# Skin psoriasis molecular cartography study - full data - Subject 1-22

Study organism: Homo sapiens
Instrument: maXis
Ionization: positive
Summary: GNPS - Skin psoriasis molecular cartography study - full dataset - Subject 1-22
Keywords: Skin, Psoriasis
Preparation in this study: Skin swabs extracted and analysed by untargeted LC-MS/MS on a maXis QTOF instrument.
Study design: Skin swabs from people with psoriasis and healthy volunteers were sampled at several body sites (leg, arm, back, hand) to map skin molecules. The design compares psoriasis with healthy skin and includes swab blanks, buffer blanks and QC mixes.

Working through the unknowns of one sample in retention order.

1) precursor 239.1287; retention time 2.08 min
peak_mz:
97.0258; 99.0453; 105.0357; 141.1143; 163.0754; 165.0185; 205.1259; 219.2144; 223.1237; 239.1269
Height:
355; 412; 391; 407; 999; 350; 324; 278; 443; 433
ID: Tentative composition C13H19O4+. A better scan would help confirm this. Much of the strong signal is not assigned to this ion.

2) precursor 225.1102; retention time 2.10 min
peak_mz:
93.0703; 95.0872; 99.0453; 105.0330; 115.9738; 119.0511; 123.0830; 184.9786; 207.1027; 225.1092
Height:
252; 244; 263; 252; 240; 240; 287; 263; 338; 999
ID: Tentative composition C10H18NaO4+. A better scan would help confirm this. Much of the strong signal is not assigned to this ion.

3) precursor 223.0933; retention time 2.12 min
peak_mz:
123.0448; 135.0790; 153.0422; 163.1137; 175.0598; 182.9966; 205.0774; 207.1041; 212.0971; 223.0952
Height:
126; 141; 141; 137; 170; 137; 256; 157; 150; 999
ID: Tentative composition C10H16NaO4+. A better scan would help confirm this.

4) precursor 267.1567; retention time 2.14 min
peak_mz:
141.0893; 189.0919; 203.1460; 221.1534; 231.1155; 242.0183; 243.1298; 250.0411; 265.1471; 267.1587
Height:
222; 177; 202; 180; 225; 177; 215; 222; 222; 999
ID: Tentative composition C15H23O4+. This spectrum alone may not be enough to confirm it. Much of the strong signal is not assigned to this ion.

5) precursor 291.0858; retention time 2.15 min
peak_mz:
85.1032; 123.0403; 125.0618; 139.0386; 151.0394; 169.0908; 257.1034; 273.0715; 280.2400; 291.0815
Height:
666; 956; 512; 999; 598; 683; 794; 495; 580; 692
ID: Formula: undetermined. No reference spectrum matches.

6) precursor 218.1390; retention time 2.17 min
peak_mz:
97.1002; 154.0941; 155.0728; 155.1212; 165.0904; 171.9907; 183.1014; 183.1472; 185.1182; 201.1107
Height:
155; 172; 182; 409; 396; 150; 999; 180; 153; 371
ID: Composition C10H20NO4+; not identified further. Much of the strong signal is not assigned to this ion.

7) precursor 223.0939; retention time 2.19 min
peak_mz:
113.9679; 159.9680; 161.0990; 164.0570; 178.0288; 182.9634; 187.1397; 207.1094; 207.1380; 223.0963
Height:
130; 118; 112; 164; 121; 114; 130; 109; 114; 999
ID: Formula: undetermined. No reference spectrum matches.

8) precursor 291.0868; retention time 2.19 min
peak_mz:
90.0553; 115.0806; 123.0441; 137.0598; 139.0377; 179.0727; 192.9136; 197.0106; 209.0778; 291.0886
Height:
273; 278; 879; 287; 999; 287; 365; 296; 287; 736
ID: Ion C15H15O6+, likely [M+H]+ of C15H14O6; structure open. Much of the strong signal is not assigned to this ion.

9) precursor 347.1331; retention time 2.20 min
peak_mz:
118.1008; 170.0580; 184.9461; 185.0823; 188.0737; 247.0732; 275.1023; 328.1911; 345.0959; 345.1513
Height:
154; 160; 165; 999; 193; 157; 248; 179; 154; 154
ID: Ion C15H23O9+, likely [M+H]+ of C15H22O9; structure open. Much of the strong signal is not assigned to this ion.

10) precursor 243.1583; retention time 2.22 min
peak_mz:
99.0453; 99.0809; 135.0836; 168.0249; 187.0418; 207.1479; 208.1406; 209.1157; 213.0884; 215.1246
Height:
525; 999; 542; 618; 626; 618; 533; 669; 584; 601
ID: Tentative composition C13H23O4+. Much of the strong signal is not assigned to this ion.

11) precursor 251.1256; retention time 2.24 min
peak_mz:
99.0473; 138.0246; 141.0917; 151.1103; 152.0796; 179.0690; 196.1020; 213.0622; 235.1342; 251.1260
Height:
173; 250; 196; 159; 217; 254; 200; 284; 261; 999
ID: Tentative composition C12H20NaO4+. This ion alone may not settle the call.

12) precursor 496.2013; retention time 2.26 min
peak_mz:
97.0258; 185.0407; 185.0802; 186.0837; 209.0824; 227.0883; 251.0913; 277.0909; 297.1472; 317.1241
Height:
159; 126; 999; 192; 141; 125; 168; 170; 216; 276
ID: [M+NH4]+ of C20H30O13; a weak lead is Kelampayoside A, COc1cc(OC2OC(COC3OCC(O)(CO)C3O)C(O)C(O)C2O)cc(OC)c1OC or something close to it.
Ranked candidates for C20H30O13 [M+NH4]+: COc1cc(OC2OC(COC3OCC(O)C(O)C3O)C(O)C(O)C2O)cc(OC)c1OC: 13%; Kelampayoside A, COc1cc(OC2OC(COC3OCC(O)(CO)C3O)C(O)C(O)C2O)cc(OC)c1OC: 4%; none of these: 83%
Fragment ions: m/z 185.0802 C9H13O4+; m/z 209.0824 C14H11NO+•; m/z 251.0913 C13H15O5+; m/z 277.0909 C11H17O8+; m/z 297.1472 C19H21O3+; m/z 317.1241 C14H21O8+

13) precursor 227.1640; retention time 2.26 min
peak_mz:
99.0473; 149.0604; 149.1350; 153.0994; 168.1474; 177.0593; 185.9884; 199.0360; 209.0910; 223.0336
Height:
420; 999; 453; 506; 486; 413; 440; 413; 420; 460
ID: Tentative composition C13H23O3+. Much of the strong signal is not assigned to this ion.

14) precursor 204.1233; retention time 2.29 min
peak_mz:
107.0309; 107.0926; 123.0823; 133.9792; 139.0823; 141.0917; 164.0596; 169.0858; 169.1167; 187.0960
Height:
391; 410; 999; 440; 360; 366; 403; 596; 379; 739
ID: Composition C9H18NO4+; not identified further. Much of the strong signal is not assigned to this ion.

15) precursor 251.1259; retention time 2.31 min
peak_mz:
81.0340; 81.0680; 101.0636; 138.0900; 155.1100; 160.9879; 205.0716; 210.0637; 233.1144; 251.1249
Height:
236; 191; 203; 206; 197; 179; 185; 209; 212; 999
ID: Tentative composition C12H20NaO4+. A better scan would help confirm this.

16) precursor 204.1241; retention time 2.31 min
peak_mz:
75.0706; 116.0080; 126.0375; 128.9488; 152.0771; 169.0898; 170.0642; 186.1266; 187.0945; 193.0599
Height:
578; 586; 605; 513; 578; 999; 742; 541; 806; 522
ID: Composition C9H18NO4+; not identified further. A better scan would help confirm this. Much of the strong signal is not assigned to this ion.

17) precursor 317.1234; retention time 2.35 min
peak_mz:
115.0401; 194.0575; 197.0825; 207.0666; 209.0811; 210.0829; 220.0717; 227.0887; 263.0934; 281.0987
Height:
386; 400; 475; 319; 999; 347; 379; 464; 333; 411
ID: Tentative composition C14H21O8+. A better scan would help confirm this.

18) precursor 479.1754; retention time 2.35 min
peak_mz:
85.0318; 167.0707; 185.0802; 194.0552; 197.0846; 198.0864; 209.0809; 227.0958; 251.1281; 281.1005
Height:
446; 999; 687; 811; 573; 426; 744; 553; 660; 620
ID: Likely Kelampayoside A, COc1cc(OC2OC(COC3OCC(O)(CO)C3O)C(O)C(O)C2O)cc(OC)c1OC or a close isomer (C20H30O13, [M+H]+).
Fragment ions: m/z 167.0707 C9H11O3+; m/z 185.0802 C9H13O4+; m/z 209.0809 C11H13O4+; m/z 251.1281 C14H19O4+; m/z 281.1005 C14H17O6+

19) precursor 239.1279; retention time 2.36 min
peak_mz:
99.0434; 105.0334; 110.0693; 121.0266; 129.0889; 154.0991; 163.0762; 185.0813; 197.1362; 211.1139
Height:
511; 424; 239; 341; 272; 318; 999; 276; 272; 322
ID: Tentative composition C13H19O4+. A better scan would help confirm this.

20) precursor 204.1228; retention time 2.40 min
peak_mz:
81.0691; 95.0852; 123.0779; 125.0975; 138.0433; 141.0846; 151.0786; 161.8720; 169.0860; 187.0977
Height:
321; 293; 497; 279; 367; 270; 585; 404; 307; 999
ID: Composition C9H18NO4+; not identified further. Much of the strong signal is not assigned to this ion.

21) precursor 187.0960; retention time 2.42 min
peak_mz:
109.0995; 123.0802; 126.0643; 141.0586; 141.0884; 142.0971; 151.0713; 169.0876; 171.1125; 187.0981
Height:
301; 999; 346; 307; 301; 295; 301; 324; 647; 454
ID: Composition C9H15O4+; not identified further. A better scan would help confirm this.

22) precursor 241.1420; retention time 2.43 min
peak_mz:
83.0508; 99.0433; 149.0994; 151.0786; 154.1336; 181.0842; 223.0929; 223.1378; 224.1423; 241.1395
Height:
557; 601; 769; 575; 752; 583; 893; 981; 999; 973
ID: Tentative composition C11H22NaO4+. A better scan would help confirm this. Much of the strong signal is not assigned to this ion.

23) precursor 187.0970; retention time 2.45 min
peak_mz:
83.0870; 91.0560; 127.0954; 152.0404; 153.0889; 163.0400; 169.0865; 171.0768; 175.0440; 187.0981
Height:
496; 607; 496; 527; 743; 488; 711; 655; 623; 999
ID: Losses from the precursor: H2O to 169.0865. Formula: undetermined. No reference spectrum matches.

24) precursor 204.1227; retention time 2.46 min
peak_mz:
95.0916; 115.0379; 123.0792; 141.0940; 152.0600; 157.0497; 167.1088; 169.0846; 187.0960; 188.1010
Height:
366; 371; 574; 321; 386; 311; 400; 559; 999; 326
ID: Composition C9H18NO4+; not identified further. Much of the strong signal is not assigned to this ion.

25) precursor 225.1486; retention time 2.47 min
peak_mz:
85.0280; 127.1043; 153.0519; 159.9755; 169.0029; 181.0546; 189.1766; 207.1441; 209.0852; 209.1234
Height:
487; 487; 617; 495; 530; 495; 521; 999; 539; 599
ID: Composition C13H21O3+; not identified further. A better scan would help confirm this. Much of the strong signal is not assigned to this ion.

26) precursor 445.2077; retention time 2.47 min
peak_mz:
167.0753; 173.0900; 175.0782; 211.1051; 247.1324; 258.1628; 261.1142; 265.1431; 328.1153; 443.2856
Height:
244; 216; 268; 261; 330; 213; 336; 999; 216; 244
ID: Tentative composition C21H33O10+. A better scan would help confirm this. Much of the strong signal is not assigned to this ion.

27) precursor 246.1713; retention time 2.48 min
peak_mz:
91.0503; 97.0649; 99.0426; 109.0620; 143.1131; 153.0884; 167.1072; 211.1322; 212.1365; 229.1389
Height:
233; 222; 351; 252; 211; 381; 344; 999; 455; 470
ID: Tentative composition C12H24NO4+. A better scan would help confirm this. Much of the strong signal is not assigned to this ion.

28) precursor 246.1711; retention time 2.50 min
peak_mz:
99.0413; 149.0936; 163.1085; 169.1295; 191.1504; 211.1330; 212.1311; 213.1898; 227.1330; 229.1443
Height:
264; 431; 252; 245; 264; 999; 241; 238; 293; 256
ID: Tentative composition C12H24NO4+. Much of the strong signal is not assigned to this ion.

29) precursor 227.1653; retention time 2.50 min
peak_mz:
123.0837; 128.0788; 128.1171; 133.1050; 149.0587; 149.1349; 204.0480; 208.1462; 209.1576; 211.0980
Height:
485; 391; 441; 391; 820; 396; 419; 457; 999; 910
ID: Tentative composition C13H23O3+. A better scan would help confirm this. Much of the strong signal is not assigned to this ion.

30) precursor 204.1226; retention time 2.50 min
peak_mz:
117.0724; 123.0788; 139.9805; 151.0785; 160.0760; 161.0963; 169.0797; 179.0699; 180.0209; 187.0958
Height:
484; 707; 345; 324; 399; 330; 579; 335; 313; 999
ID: Tentative composition C9H18NO4+. Much of the strong signal is not assigned to this ion.

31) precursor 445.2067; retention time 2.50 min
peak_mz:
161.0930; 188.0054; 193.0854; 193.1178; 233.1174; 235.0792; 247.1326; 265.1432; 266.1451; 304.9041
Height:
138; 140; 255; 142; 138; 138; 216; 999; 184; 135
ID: Tentative composition C21H33O10+.
Fragment ions: m/z 193.0854 C11H13O3+; m/z 233.1174 C14H17O3+; m/z 235.0792 C9H15O7+; m/z 247.1326 C15H19O3+; m/z 265.1432 C15H21O4+

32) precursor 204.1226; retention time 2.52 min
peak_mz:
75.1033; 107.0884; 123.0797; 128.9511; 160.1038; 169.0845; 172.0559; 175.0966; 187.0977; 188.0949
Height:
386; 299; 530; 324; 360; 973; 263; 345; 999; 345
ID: Composition C9H18NO4+; not identified further. Much of the strong signal is not assigned to this ion.

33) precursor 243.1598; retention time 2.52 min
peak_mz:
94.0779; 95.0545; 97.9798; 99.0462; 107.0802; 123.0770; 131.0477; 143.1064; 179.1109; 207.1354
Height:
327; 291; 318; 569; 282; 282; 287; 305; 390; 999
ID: Composition C13H23O4+; not identified further. A better scan would help confirm this. Much of the strong signal is not assigned to this ion.

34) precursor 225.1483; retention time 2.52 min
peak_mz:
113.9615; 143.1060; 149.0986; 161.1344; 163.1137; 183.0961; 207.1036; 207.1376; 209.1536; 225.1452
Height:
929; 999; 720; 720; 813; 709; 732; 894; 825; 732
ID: Composition C13H21O3+; not identified further. Much of the strong signal is not assigned to this ion.
